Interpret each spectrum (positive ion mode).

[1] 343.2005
83.061/0.442 [C4H7N2+]
98.984/0.044
121.065/1.000 [C8H9O+]
163.075/0.076 [C10H11O2+]
181.049/0.118
204.125/0.152 [C12H16N2O+•]
205.133/0.183 [C12H17N2O+]
343.200/0.228 [precursor]
What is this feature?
Ion C20H27N2O3+, likely [M+H]+ of C20H26N2O3; structure open. Elutes at 7.7 min.

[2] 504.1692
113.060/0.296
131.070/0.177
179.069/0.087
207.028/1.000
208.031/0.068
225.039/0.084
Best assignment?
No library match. Formula: undetermined. By mass alone: 131.070 C6H11O3+, 113.060 C6H9O2+. Elutes at 7.7 min.

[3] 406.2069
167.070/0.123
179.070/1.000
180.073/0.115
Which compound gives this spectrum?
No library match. Formula: undetermined. Elutes at 7.7 min.

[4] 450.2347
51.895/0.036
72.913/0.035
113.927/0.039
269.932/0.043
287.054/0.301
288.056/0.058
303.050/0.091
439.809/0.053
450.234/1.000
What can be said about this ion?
Ion formula C24H33N3NaO4+; adduct and structure open. Another ion of the same compound would help confirm this. Elutes at 8.0 min.

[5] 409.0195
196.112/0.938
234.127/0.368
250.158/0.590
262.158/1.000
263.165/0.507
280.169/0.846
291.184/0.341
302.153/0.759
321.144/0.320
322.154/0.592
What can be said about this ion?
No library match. Formula: undetermined. Elutes at 8.1 min.

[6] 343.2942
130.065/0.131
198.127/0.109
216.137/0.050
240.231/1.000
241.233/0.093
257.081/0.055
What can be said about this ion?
Ion formula C19H39N2O3+; adduct and structure open. Elutes at 8.4 min.

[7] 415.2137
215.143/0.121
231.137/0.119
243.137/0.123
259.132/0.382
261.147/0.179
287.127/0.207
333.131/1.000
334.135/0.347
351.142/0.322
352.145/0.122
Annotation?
Tentative composition C20H32NO8+. What was isolated is the M+1 isotope of that ion. Elutes at 8.4 min.

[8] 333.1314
58.066/0.344
91.054/1.000 [C7H7+]
119.085/0.156 [C9H11+]
148.812/0.098
213.127/0.162 [C15H17O+]
215.142/0.222 [C15H19O+]
240.267/0.785
269.189/0.104
292.082/0.134
315.194/0.120
What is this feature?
Tentative composition C18H21O6+. A better scan would help confirm this. Elutes at 8.5 min.

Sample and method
Listed for the study as a whole: Bacteria, Fungi
MS platform: Q Exactive Plus
This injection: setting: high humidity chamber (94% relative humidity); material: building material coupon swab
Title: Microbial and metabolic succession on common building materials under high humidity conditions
